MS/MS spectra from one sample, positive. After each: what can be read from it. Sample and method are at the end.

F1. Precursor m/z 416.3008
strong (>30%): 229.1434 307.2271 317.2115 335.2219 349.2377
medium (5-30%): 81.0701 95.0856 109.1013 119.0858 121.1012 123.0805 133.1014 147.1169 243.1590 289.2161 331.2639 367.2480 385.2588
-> Likely formula C22H38O6 ([M+NH4]+, ion C22H42NO6+). (p = 0.90). Retention 615 s.
Assigned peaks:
81.0701 C6H9+
95.0856 C7H11+
109.1013 C8H13+
119.0858 C9H11+
121.1012 C9H13+
123.0805 C8H11O+
133.1014 C10H13+
147.1169 C11H15+
229.1434 C12H21O4+ (C10H21NO2 lost)
243.1590 C13H23O4+ (C9H19NO2 lost)
289.2161 C19H29O2+ (C3H13NO4 lost)
307.2271 C19H31O3+ (C3H11NO3 lost)
317.2115 C20H29O3+ (C2H13NO3 lost)
335.2219 C20H31O4+ (C2H11NO2 lost)
349.2377 C21H33O4+ (CH9NO2 lost)
367.2480 C21H35O5+ (CH7NO lost)
385.2588 C21H37O6+ (CH5N lost)

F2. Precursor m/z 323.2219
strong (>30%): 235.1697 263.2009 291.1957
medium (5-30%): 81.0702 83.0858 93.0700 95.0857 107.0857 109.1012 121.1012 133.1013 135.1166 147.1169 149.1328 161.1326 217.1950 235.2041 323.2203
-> Likely formula C19H30O4 ([M+H]+, ion C19H31O4+). (p = 0.86). Retention 618 s.
Assigned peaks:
81.0702 C6H9+
83.0858 C6H11+
93.0700 C7H9+
95.0857 C7H11+
107.0857 C8H11+
109.1012 C8H13+
121.1012 C9H13+
133.1013 C10H13+ (C9H18O4 lost)
135.1166 C10H15+ (C9H16O4 lost)
147.1169 C11H15+ (C8H16O4 lost)
149.1328 C11H17+ (C8H14O4 lost)
161.1326 C12H17+ (C7H14O4 lost)
217.1950 C16H25+ (C3H6O4 lost)
235.1697 C15H23O2+ (C4H8O2 lost)
263.2009 C17H27O2+ (C2H4O2 lost)
291.1957 C18H27O3+ (CH4O lost)
323.2203 precursor

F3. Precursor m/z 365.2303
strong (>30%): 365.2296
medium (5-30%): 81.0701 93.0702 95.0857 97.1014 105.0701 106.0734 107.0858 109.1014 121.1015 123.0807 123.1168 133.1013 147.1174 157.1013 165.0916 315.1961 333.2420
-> Likely formula C19H34O5 ([M+Na]+, ion C19H34NaO5+). This ion alone may not settle the call. (p = 0.84). Retention 610 s.
Assigned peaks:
81.0701 C6H9+
93.0702 C7H9+
95.0857 C7H11+
97.1014 C7H13+
105.0701 C8H9+
107.0858 C8H11+
109.1014 C8H13+
121.1015 C9H13+
123.0807 C8H11O+
123.1168 C9H15+
133.1013 C10H13+
147.1174 C11H15+
157.1013 C12H13+
165.0916 C10H13O2+
365.2296 precursor

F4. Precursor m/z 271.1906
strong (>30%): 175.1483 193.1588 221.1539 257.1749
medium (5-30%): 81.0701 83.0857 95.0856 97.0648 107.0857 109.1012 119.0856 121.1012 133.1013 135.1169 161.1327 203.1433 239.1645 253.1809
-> A weak lead: FA 14:2;O2 methyl ester, C15H26O4, [M+H]+. (p = 0.53). Retention 546 s.
Assigned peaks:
81.0701 C6H9+ (C9H18O4 lost)
83.0857 C6H11+ (C9H16O4 lost)
95.0856 C7H11+ (C8H16O4 lost)
97.0648 C6H9O+ (C9H18O3 lost)
107.0857 C8H11+ (C7H16O4 lost)
109.1012 C8H13+ (C7H14O4 lost)
119.0856 C9H11+ (C6H16O4 lost)
121.1012 C9H13+ (C6H14O4 lost)
133.1013 C10H13+ (C5H14O4 lost)
135.1169 C10H15+ (C5H12O4 lost)
161.1327 C12H17+ (C3H10O4 lost)
175.1483 C13H19+ (C2H8O4 lost)
193.1588 C13H21O+ (C2H6O3 lost)
203.1433 C14H19O+ (CH8O3 lost)
221.1539 C14H21O2+ (CH6O2 lost)
239.1645 C14H23O3+ (CH4O lost)
253.1809 C15H25O3+ (H2O lost)
257.1749 C14H25O4+ (CH2 lost)

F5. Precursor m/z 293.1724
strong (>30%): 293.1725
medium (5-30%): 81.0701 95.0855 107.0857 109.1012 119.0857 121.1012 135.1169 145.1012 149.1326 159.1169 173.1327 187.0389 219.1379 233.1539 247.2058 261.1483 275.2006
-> Likely formula C15H26O4 ([M+Na]+, ion C15H26NaO4+). (p = 0.78). Retention 567 s.
Assigned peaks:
81.0701 C6H9+
95.0855 C7H11+ (C8H15NaO4 lost)
107.0857 C8H11+ (C7H15NaO4 lost)
109.1012 C8H13+ (C7H13NaO4 lost)
119.0857 C9H11+ (C6H15NaO4 lost)
121.1012 C9H13+ (C6H13NaO4 lost)
135.1169 C10H15+ (C5H11NaO4 lost)
145.1012 C11H13+ (C4H13NaO4 lost)
149.1326 C11H17+ (C4H9NaO4 lost)
159.1169 C12H15+ (C3H11NaO4 lost)
173.1327 C13H17+ (C2H9NaO4 lost)
219.1379 C14H19O2+ (CH7NaO2 lost)
233.1539 C15H21O2+ (H5NaO2 lost)
293.1725 precursor

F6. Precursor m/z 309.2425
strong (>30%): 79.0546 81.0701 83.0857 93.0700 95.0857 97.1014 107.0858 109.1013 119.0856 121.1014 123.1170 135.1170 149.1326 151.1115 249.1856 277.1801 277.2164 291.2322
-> A weak lead: MG 16:2, C19H34O4, [M+H-H2O]+. (p = 0.55). Retention 603 s.
Assigned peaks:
79.0546 C6H7+
81.0701 C6H9+
83.0857 C6H11+
93.0700 C7H9+
95.0857 C7H11+
97.1014 C7H13+
107.0858 C8H11+
109.1013 C8H13+
119.0856 C9H11+ (C10H22O3 lost)
121.1014 C9H13+ (C10H20O3 lost)
123.1170 C9H15+ (C10H18O3 lost)
135.1170 C10H15+ (C9H18O3 lost)
149.1326 C11H17+ (C8H16O3 lost)
151.1115 C10H15O+ (C9H18O2 lost)
249.1856 C16H25O2+ (C3H8O lost)
277.2164 C18H29O2+ (CH4O lost)
291.2322 C19H31O2+ (H2O lost)

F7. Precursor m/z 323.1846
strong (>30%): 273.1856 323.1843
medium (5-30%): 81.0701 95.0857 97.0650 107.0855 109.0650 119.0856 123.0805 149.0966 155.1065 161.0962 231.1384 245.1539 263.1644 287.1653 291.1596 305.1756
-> Likely formula C18H26O5 ([M+H]+, ion C18H27O5+). This scan alone may not settle the call. (p = 0.79). Retention 529 s.
Assigned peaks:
81.0701 C6H9+
95.0857 C7H11+
97.0650 C6H9O+
107.0855 C8H11+
109.0650 C7H9O+
119.0856 C9H11+
123.0805 C8H11O+
149.0966 C10H13O+ (C8H14O4 lost)
155.1065 C9H15O2+ (C9H12O3 lost)
161.0962 C11H13O+ (C7H14O4 lost)
231.1384 C15H19O2+ (C3H8O3 lost)
245.1539 C16H21O2+ (C2H6O3 lost)
263.1644 C16H23O3+ (C2H4O2 lost)
287.1653 C18H23O3+ (2 H2O lost)
291.1596 C17H23O4+ (CH4O lost)
305.1756 C18H25O4+ (H2O lost)
323.1843 precursor

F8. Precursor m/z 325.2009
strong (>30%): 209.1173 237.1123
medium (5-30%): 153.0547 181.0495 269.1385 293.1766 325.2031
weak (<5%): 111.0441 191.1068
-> Ion formula probably C18H29O5+. (p = 0.76). Retention 578 s.
Assigned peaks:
111.0441 C6H7O2+
153.0547 C8H9O3+ (C10H20O2 lost)
181.0495 C9H9O4+ (C9H20O lost)
191.1068 C12H15O2+ (C6H14O3 lost)
209.1173 C12H17O3+ (C6H12O2 lost)
237.1123 C13H17O4+ (C5H12O lost)
269.1385 C14H21O5+ (C4H8 lost)
325.2031 precursor

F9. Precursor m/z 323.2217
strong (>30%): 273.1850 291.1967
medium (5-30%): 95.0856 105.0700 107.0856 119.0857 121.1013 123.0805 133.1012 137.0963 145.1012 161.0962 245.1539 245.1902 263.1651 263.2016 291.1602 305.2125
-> Likely formula C19H30O4 ([M+H]+, ion C19H31O4+). (p = 0.72). Retention 526 s.
Assigned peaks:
95.0856 C7H11+
105.0700 C8H9+
107.0856 C8H11+
119.0857 C9H11+
121.1013 C9H13+
123.0805 C8H11O+
133.1012 C10H13+ (C9H18O4 lost)
137.0963 C9H13O+ (C10H18O3 lost)
145.1012 C11H13+ (C8H18O4 lost)
161.0962 C11H13O+ (C8H18O3 lost)
245.1539 C16H21O2+ (C3H10O2 lost)
245.1902 C17H25O+ (C2H6O3 lost)
263.1651 C16H23O3+ (C3H8O lost)
263.2016 C17H27O2+ (C2H4O2 lost)
273.1850 C18H25O2+ (CH6O2 lost)
291.1967 C18H27O3+ (CH4O lost)

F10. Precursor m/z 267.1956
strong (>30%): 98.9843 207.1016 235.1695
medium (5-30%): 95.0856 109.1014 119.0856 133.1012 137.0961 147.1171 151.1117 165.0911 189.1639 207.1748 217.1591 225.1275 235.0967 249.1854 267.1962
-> Ion formula C16H27O3+; adduct and structure open. Possibly formed in the source. (p = 1.00). Retention 589 s.
Assigned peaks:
95.0856 C7H11+ (C9H16O3 lost)
109.1014 C8H13+ (C8H14O3 lost)
119.0856 C9H11+ (C7H16O3 lost)
133.1012 C10H13+ (C6H14O3 lost)
137.0961 C9H13O+ (C7H14O2 lost)
147.1171 C11H15+ (C5H12O3 lost)
151.1117 C10H15O+ (C6H12O2 lost)
165.0911 C10H13O2+ (C6H14O lost)
189.1639 C14H21+ (C2H6O3 lost)
207.1748 C14H23O+ (C2H4O2 lost)
217.1591 C15H21O+ (CH6O2 lost)
235.1695 C15H23O2+ (CH4O lost)
249.1854 C16H25O2+ (H2O lost)
267.1962 precursor

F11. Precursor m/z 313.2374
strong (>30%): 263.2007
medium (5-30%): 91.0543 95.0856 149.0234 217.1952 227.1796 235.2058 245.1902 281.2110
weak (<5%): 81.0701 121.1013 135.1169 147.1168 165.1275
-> A weak lead: FA 17:2;O2 methyl ester, C18H32O4, [M+H]+. (p = 0.54). Retention 612 s.
Assigned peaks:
81.0701 C6H9+
91.0543 C7H7+
95.0856 C7H11+
121.1013 C9H13+ (C9H20O4 lost)
135.1169 C10H15+ (C8H18O4 lost)
147.1168 C11H15+ (C7H18O4 lost)
165.1275 C11H17O+ (C7H16O3 lost)
217.1952 C16H25+ (C2H8O4 lost)
227.1796 C17H23+ (CH10O4 lost)
235.2058 C16H27O+ (C2H6O3 lost)
245.1902 C17H25O+ (CH8O3 lost)
263.2007 C17H27O2+ (CH6O2 lost)
281.2110 C17H29O3+ (CH4O lost)

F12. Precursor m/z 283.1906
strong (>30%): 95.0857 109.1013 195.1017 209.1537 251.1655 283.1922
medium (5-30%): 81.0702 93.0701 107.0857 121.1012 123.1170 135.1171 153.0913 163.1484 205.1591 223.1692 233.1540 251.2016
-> Likely formula C16H26O4 ([M+H]+, ion C16H27O4+). (p = 0.81). Retention 589 s.
Assigned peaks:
81.0702 C6H9+
93.0701 C7H9+ (C9H18O4 lost)
95.0857 C7H11+ (C9H16O4 lost)
107.0857 C8H11+ (C8H16O4 lost)
109.1013 C8H13+ (C8H14O4 lost)
121.1012 C9H13+ (C7H14O4 lost)
123.1170 C9H15+ (C7H12O4 lost)
135.1171 C10H15+ (C6H12O4 lost)
153.0913 C9H13O2+ (C7H14O2 lost)
163.1484 C12H19+ (C4H8O4 lost)
195.1017 C11H15O3+ (C5H12O lost)
205.1591 C14H21O+ (C2H6O3 lost)
209.1537 C13H21O2+ (C3H6O2 lost)
223.1692 C14H23O2+ (C2H4O2 lost)
233.1540 C15H21O2+ (CH6O2 lost)
283.1922 precursor

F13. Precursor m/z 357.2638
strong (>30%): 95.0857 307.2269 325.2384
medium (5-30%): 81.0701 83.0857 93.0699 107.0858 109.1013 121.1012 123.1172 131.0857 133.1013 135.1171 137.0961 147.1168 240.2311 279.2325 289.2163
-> Likely formula C20H36O5 ([M+H]+, ion C20H37O5+). (p = 0.88). Retention 609 s.
Assigned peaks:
81.0701 C6H9+
83.0857 C6H11+
93.0699 C7H9+
95.0857 C7H11+
107.0858 C8H11+
109.1013 C8H13+
121.1012 C9H13+
123.1172 C9H15+
131.0857 C10H11+
133.1013 C10H13+
135.1171 C10H15+
137.0961 C9H13O+
147.1168 C11H15+
279.2325 C18H31O2+ (C2H6O3 lost)
289.2163 C19H29O2+ (CH8O3 lost)
307.2269 C19H31O3+ (CH6O2 lost)
325.2384 C19H33O4+ (CH4O lost)

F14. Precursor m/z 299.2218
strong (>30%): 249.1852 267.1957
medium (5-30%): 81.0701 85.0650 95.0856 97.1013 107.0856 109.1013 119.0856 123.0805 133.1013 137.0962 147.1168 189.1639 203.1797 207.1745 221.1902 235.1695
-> A weak lead: FA 16:2;O2 methyl ester, C17H30O4, [M+H]+. (p = 0.53). Retention 584 s.
Assigned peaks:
81.0701 C6H9+
85.0650 C5H9O+
95.0856 C7H11+
97.1013 C7H13+
107.0856 C8H11+ (C9H20O4 lost)
109.1013 C8H13+ (C9H18O4 lost)
119.0856 C9H11+ (C8H20O4 lost)
123.0805 C8H11O+ (C9H20O3 lost)
133.1013 C10H13+ (C7H18O4 lost)
137.0962 C9H13O+ (C8H18O3 lost)
147.1168 C11H15+ (C6H16O4 lost)
189.1639 C14H21+ (C3H10O4 lost)
203.1797 C15H23+ (C2H8O4 lost)
207.1745 C14H23O+ (C3H8O3 lost)
221.1902 C15H25O+ (C2H6O3 lost)
235.1695 C15H23O2+ (C2H8O2 lost)
249.1852 C16H25O2+ (CH6O2 lost)
267.1957 C16H27O3+ (CH4O lost)

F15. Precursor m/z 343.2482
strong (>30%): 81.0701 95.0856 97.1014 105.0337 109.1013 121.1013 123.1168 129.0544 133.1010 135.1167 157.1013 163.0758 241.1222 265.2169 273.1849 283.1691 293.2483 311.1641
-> Likely formula C19H34O5 ([M+H]+, ion C19H35O5+). This scan alone may not settle the call. (p = 0.77). Retention 610 s.
Assigned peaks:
81.0701 C6H9+
95.0856 C7H11+
97.1014 C7H13+
105.0337 C7H5O+
109.1013 C8H13+
121.1013 C9H13+
123.1168 C9H15+
129.0544 C6H9O3+
133.1010 C10H13+
135.1167 C10H15+
157.1013 C12H13+ (C7H22O5 lost)
163.0758 C10H11O2+ (C9H24O3 lost)
265.2169 C17H29O2+ (C2H6O3 lost)
273.1849 C18H25O2+ (CH10O3 lost)

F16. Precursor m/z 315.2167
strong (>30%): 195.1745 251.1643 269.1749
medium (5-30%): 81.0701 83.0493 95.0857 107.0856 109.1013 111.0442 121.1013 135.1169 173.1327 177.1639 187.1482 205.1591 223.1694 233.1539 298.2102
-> Likely formula C17H30O5 ([M+H]+, ion C17H31O5+). (p = 0.87). Retention 593 s.
Assigned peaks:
81.0701 C6H9+
83.0493 C5H7O+
95.0857 C7H11+
107.0856 C8H11+
109.1013 C8H13+
111.0442 C6H7O2+
121.1013 C9H13+ (C8H18O5 lost)
135.1169 C10H15+ (C7H16O5 lost)
173.1327 C13H17+ (C4H14O5 lost)
177.1639 C13H21+ (C4H10O5 lost)
187.1482 C14H19+ (C3H12O5 lost)
195.1745 C13H23O+ (C4H8O4 lost)
205.1591 C14H21O+ (C3H10O4 lost)
223.1694 C14H23O2+ (C3H8O3 lost)
233.1539 C15H21O2+ (C2H10O3 lost)
251.1643 C15H23O3+ (C2H8O2 lost)
269.1749 C15H25O4+ (C2H6O lost)

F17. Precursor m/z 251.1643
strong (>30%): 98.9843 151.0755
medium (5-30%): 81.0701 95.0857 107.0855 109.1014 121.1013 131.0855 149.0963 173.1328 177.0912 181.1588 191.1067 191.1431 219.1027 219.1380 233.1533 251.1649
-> Likely formula C15H22O3 ([M+H]+, ion C15H23O3+). (p = 0.87). Retention 528 s.
Assigned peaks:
81.0701 C6H9+ (C9H14O3 lost)
95.0857 C7H11+ (C8H12O3 lost)
107.0855 C8H11+ (C7H12O3 lost)
109.1014 C8H13+ (C7H10O3 lost)
121.1013 C9H13+ (C6H10O3 lost)
131.0855 C10H11+ (C5H12O3 lost)
149.0963 C10H13O+ (C5H10O2 lost)
151.0755 C9H11O2+ (C6H12O lost)
173.1328 C13H17+ (C2H6O3 lost)
177.0912 C11H13O2+ (C4H10O lost)
181.1588 C12H21O+ (C3H2O2 lost)
191.1067 C12H15O2+ (C3H8O lost)
191.1431 C13H19O+ (C2H4O2 lost)
219.1380 C14H19O2+ (CH4O lost)
233.1533 C15H21O2+ (H2O lost)
251.1649 precursor

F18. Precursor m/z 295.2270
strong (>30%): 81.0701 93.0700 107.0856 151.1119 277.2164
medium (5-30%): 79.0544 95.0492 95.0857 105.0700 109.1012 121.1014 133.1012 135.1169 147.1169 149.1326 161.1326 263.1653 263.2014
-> A weak lead: FA 18:3;O, C18H30O3, [M+H]+. (p = 0.53). Retention 607 s.
Assigned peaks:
79.0544 C6H7+
81.0701 C6H9+
93.0700 C7H9+
95.0492 C6H7O+
95.0857 C7H11+
105.0700 C8H9+ (C10H22O3 lost)
107.0856 C8H11+ (C10H20O3 lost)
109.1012 C8H13+ (C10H18O3 lost)
121.1014 C9H13+ (C9H18O3 lost)
133.1012 C10H13+ (C8H18O3 lost)
135.1169 C10H15+ (C8H16O3 lost)
147.1169 C11H15+ (C7H16O3 lost)
149.1326 C11H17+ (C7H14O3 lost)
151.1119 C10H15O+ (C8H16O2 lost)
161.1326 C12H17+ (C6H14O3 lost)
263.2014 C17H27O2+ (CH4O lost)
277.2164 C18H29O2+ (H2O lost)

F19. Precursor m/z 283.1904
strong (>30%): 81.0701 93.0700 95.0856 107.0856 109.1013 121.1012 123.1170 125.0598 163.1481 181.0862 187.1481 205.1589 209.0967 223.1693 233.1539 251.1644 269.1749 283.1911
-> Likely formula C16H26O4 ([M+H]+, ion C16H27O4+). (p = 0.80). Retention 571 s.
Assigned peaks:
81.0701 C6H9+
93.0700 C7H9+ (C9H18O4 lost)
95.0856 C7H11+ (C9H16O4 lost)
107.0856 C8H11+ (C8H16O4 lost)
109.1013 C8H13+ (C8H14O4 lost)
121.1012 C9H13+ (C7H14O4 lost)
123.1170 C9H15+ (C7H12O4 lost)
125.0598 C7H9O2+ (C9H18O2 lost)
163.1481 C12H19+ (C4H8O4 lost)
181.0862 C10H13O3+ (C6H14O lost)
187.1481 C14H19+ (C2H8O4 lost)
205.1589 C14H21O+ (C2H6O3 lost)
223.1693 C14H23O2+ (C2H4O2 lost)
233.1539 C15H21O2+ (CH6O2 lost)
251.1644 C15H23O3+ (CH4O lost)
269.1749 C15H25O4+ (CH2 lost)
283.1911 precursor

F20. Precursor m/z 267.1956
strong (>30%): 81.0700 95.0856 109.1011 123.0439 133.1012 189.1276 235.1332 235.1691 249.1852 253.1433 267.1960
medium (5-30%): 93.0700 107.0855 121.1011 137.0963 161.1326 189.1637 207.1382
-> Ion formula C16H27O3+; adduct and structure open. (p = 1.00). Retention 565 s.
Assigned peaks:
81.0700 C6H9+ (C10H18O3 lost)
93.0700 C7H9+ (C9H18O3 lost)
95.0856 C7H11+ (C9H16O3 lost)
107.0855 C8H11+ (C8H16O3 lost)
109.1011 C8H13+ (C8H14O3 lost)
121.1011 C9H13+ (C7H14O3 lost)
123.0439 C7H7O2+ (C9H20O lost)
133.1012 C10H13+ (C6H14O3 lost)
137.0963 C9H13O+ (C7H14O2 lost)
161.1326 C12H17+ (C4H10O3 lost)
189.1276 C13H17O+ (C3H10O2 lost)
189.1637 C14H21+ (C2H6O3 lost)
207.1382 C13H19O2+ (C3H8O lost)
235.1691 C15H23O2+ (CH4O lost)
249.1852 C16H25O2+ (H2O lost)
267.1960 precursor

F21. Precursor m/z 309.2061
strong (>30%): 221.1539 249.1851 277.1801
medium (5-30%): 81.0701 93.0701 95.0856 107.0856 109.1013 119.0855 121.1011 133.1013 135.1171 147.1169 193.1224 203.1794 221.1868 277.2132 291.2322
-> Likely formula C18H28O4 ([M+H]+, ion C18H29O4+). (p = 0.86). Retention 600 s.
Assigned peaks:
81.0701 C6H9+
93.0701 C7H9+
95.0856 C7H11+
107.0856 C8H11+
109.1013 C8H13+
119.0855 C9H11+ (C9H18O4 lost)
121.1011 C9H13+ (C9H16O4 lost)
133.1013 C10H13+ (C8H16O4 lost)
135.1171 C10H15+ (C8H14O4 lost)
147.1169 C11H15+ (C7H14O4 lost)
193.1224 C12H17O2+ (C6H12O2 lost)
203.1794 C15H23+ (C3H6O4 lost)
221.1539 C14H21O2+ (C4H8O2 lost)
249.1851 C16H25O2+ (C2H4O2 lost)
277.1801 C17H25O3+ (CH4O lost)

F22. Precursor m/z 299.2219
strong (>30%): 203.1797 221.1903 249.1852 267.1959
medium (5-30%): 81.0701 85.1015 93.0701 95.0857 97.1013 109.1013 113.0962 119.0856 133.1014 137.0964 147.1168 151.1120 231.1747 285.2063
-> A weak lead: FA 16:2;O2 methyl ester, C17H30O4, [M+H]+. (p = 0.54). Retention 590 s.
Assigned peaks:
81.0701 C6H9+
85.1015 C6H13+
93.0701 C7H9+
95.0857 C7H11+
97.1013 C7H13+
109.1013 C8H13+ (C9H18O4 lost)
113.0962 C7H13O+ (C10H18O3 lost)
119.0856 C9H11+ (C8H20O4 lost)
133.1014 C10H13+ (C7H18O4 lost)
137.0964 C9H13O+ (C8H18O3 lost)
147.1168 C11H15+ (C6H16O4 lost)
151.1120 C10H15O+ (C7H16O3 lost)
203.1797 C15H23+ (C2H8O4 lost)
221.1903 C15H25O+ (C2H6O3 lost)
231.1747 C16H23O+ (CH8O3 lost)
249.1852 C16H25O2+ (CH6O2 lost)
267.1959 C16H27O3+ (CH4O lost)
285.2063 C16H29O4+ (CH2 lost)

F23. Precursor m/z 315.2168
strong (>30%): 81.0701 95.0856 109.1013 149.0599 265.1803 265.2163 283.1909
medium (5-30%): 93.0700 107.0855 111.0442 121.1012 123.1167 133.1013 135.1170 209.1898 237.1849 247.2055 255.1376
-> Likely formula C17H30O5 ([M+H]+, ion C17H31O5+). (p = 0.88). Retention 566 s.
Assigned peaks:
81.0701 C6H9+
93.0700 C7H9+
95.0856 C7H11+
107.0855 C8H11+
109.1013 C8H13+
111.0442 C6H7O2+
121.1012 C9H13+ (C8H18O5 lost)
123.1167 C9H15+ (C8H16O5 lost)
133.1013 C10H13+ (C7H18O5 lost)
135.1170 C10H15+ (C7H16O5 lost)
149.0599 C9H9O2+ (C8H22O3 lost)
209.1898 C14H25O+ (C3H6O4 lost)
237.1849 C15H25O2+ (C2H6O3 lost)
265.1803 C16H25O3+ (CH6O2 lost)
283.1909 C16H27O4+ (CH4O lost)

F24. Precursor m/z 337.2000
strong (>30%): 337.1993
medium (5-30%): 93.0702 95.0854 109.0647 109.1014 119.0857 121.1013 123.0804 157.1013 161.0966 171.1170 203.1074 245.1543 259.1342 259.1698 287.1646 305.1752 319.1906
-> Ion formula probably C17H30NaO5+. This ion alone may not settle the call. (p = 0.57). Retention 534 s.
Assigned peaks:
93.0702 C7H9+
95.0854 C7H11+
109.0647 C7H9O+
109.1014 C8H13+
119.0857 C9H11+
121.1013 C9H13+
123.0804 C8H11O+
157.1013 C12H13+ (C5H17NaO5 lost)
161.0966 C11H13O+ (C6H17NaO4 lost)
171.1170 C13H15+ (C4H15NaO5 lost)
245.1543 C16H21O2+ (CH9NaO3 lost)
259.1698 C17H23O2+ (H7NaO3 lost)
337.1993 precursor

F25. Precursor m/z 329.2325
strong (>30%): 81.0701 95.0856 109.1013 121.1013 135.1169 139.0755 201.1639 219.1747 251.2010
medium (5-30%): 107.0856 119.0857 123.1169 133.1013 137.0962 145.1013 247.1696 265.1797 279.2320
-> Likely formula C18H32O5 ([M+H]+, ion C18H33O5+). (p = 0.90). Retention 590 s.
Assigned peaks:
81.0701 C6H9+
95.0856 C7H11+
107.0856 C8H11+
109.1013 C8H13+
119.0857 C9H11+
121.1013 C9H13+
123.1169 C9H15+
133.1013 C10H13+ (C8H20O5 lost)
135.1169 C10H15+ (C8H18O5 lost)
137.0962 C9H13O+ (C9H20O4 lost)
139.0755 C8H11O2+ (C10H22O3 lost)
145.1013 C11H13+ (C7H20O5 lost)
201.1639 C15H21+ (C3H12O5 lost)
219.1747 C15H23O+ (C3H10O4 lost)
247.1696 C16H23O2+ (C2H10O3 lost)
251.2010 C16H27O2+ (C2H6O3 lost)
265.1797 C16H25O3+ (C2H8O2 lost)

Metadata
Mass spectrometer: Q Exactive
Preparation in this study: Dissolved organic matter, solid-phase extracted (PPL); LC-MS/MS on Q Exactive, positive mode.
Material: dissolved organic matter
Method: Q Exactive, positive mode, MS2
Project: DOM Interlab-LCMS Lab1
Repository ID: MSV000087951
